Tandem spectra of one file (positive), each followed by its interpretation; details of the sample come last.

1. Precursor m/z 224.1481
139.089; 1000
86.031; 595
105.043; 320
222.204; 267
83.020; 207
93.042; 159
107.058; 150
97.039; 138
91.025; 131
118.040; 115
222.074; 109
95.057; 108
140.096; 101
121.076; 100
Low-mass fragments fit 97.039 C4H5N2O+. Retention 3.3 min.

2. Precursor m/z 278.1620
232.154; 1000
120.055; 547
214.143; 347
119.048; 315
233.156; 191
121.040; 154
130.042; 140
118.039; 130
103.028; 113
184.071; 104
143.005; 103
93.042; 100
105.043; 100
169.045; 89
Low-mass fragments fit 120.055 C6H6N3+, 118.039 C6H4N3+. Retention 3.3 min.

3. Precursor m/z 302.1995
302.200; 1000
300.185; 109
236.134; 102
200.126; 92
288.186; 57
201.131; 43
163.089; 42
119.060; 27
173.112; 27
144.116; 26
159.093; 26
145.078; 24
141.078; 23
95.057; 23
Low-mass fragments fit 119.060 C7H7N2+. Retention 3.3 min.

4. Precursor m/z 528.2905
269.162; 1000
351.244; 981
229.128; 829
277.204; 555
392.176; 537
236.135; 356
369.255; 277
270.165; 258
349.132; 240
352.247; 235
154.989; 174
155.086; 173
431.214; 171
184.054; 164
Low-mass fragments fit 155.086 C12H11+. Retention 3.4 min.

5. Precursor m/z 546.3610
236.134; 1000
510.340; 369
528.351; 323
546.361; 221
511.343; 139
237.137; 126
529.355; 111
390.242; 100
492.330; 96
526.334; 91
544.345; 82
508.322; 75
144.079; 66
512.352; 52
Precursor loses H2O to 528.351, 2 H2O to 510.340. Retention 3.4 min.

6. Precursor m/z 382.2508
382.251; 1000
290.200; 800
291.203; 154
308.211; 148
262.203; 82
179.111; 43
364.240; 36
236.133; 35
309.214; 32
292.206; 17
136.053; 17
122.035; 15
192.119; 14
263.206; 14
Tentative formulas, best first: C23H32N3O2+ (56% of fragment height). Retention 3.4 min.

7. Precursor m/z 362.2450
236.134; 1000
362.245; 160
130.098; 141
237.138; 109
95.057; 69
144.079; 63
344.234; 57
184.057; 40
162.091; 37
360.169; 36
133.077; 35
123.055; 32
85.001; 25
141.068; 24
Best ion formula, uncertain: C20H32N3O3+. Some main peaks are unassigned, so the spectrum may be mixed. Retention 3.5 min.

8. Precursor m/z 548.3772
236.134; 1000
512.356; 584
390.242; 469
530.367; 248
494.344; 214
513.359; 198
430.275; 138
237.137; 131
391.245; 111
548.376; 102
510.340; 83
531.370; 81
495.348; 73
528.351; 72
Precursor loses H2O to 530.367, 2 H2O to 512.356, 3 H2O to 494.344. Retention 3.5 min.

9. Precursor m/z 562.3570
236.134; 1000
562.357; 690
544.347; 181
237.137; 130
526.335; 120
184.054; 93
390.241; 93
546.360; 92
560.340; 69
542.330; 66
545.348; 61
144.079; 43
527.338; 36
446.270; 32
Precursor loses H2O to 544.347, 2 H2O to 526.335. Retention 3.5 min.

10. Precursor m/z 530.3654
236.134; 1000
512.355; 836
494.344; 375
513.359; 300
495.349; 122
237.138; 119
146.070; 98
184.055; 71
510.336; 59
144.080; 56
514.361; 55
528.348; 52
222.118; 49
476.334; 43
Precursor loses H2O to 512.355, 2 H2O to 494.344. Low-mass fragments fit 144.080 C10H10N+. Retention 3.6 min.

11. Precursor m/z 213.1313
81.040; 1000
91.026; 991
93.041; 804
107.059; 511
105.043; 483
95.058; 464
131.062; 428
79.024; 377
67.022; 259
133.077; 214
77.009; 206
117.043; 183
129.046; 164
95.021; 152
Unassigned. Retention 3.8 min.

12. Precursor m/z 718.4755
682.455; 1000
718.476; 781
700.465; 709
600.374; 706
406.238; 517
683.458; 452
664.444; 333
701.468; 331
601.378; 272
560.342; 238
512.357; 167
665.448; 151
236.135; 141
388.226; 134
Precursor loses H2O to 700.465, 2 H2O to 682.455, 3 H2O to 664.444. Retention 3.9 min.

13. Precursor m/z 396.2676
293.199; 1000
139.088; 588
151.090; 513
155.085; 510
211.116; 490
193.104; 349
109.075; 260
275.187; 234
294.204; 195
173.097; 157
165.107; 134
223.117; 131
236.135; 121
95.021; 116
Low-mass fragments fit 155.085 C12H11+. Retention 3.9 min.

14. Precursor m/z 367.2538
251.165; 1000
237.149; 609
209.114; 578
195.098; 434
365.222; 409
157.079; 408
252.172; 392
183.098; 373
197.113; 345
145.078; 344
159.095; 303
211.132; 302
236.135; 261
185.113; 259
No confident match or formula. Retention 4.0 min.

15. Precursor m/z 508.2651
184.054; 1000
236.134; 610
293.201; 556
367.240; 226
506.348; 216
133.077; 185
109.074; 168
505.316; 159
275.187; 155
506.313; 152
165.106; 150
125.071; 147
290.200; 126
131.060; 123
Low-mass fragments fit 131.060 C8H7N2+. Retention 4.0 min.

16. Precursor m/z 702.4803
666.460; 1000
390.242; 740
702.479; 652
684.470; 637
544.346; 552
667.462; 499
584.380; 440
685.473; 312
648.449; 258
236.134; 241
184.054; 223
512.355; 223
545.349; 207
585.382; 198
Precursor loses H2O to 684.470, 2 H2O to 666.460, 3 H2O to 648.449. Retention 4.1 min.

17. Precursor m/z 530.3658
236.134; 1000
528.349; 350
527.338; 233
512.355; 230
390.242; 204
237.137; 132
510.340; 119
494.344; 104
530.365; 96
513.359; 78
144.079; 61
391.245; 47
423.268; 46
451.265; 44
Precursor loses H2O to 512.355, 2 H2O to 494.344. Retention 4.1 min.

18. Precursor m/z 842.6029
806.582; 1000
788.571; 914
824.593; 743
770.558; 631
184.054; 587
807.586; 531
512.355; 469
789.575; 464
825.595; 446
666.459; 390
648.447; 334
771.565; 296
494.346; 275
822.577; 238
Precursor loses H2O to 824.593, 2 H2O to 806.582, 3 H2O to 788.571. Retention 4.4 min.

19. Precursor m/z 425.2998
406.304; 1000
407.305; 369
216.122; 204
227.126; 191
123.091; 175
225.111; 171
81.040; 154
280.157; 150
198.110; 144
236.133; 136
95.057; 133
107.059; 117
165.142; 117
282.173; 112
Low-mass fragments fit 123.091 C7H11N2+. Retention 4.4 min.

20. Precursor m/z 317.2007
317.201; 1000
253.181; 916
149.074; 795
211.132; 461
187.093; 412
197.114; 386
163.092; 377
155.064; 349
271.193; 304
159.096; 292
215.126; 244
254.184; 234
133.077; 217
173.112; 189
Not annotated. Retention 4.8 min.

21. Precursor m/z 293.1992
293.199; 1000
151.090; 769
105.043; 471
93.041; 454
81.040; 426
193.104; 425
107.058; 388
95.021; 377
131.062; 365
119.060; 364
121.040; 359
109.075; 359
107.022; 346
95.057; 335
Low-mass fragments fit 119.060 C7H7N2+. Retention 4.9 min.

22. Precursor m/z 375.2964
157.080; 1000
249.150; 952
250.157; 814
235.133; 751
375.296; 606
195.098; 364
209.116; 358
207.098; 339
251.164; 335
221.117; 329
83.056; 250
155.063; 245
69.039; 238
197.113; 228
Unknown. Retention 4.9 min.

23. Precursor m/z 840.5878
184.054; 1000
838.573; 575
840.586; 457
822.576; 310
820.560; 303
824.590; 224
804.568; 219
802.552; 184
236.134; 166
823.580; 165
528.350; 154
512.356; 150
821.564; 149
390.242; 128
Precursor loses H2O to 822.576, 2 H2O to 804.568. Retention 4.9 min.

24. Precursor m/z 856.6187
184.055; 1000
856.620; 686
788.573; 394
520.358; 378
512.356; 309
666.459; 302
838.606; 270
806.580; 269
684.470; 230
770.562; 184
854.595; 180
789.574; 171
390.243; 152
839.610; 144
Precursor loses H2O to 838.606. Retention 5.0 min.

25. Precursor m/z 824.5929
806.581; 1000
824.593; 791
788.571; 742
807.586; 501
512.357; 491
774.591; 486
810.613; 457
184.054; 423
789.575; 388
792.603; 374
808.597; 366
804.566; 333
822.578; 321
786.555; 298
Precursor loses H2O to 806.581, 2 H2O to 788.571. Retention 5.1 min.

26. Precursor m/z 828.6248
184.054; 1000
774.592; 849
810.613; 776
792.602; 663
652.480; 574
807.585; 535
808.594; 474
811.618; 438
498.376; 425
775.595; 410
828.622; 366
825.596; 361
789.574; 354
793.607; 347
Precursor loses H2O to 810.613, 2 H2O to 792.602, 3 H2O to 774.592. Retention 5.1 min.

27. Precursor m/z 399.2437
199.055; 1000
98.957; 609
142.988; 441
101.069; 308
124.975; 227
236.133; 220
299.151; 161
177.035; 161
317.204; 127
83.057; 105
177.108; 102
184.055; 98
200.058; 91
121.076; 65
Low-mass fragments fit 121.076 C7H9N2+. Retention 5.2 min.

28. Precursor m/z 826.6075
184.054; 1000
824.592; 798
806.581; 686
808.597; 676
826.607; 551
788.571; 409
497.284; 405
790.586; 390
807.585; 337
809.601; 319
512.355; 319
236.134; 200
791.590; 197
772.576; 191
Precursor loses H2O to 808.597, 2 H2O to 790.586, 3 H2O to 772.576. Retention 5.3 min.

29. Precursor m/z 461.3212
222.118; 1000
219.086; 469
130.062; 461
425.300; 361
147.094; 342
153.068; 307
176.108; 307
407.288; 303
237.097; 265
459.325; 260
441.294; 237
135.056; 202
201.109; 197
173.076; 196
Precursor loses 2 H2O to 425.300, 3 H2O to 407.288. Retention 5.3 min.

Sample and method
Sample origin: Cortinarius caperatus
MS platform: impact HD
Study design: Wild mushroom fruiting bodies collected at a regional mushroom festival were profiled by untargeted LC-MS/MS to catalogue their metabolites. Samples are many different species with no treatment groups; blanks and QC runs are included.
Material: mushroom fruiting body tissue
Extract: methanol
Setting: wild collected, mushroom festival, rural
Data set: Mount Pisgah Mushrooms 2019 Samples
Tags: Mushrooms, Mount Pisgah
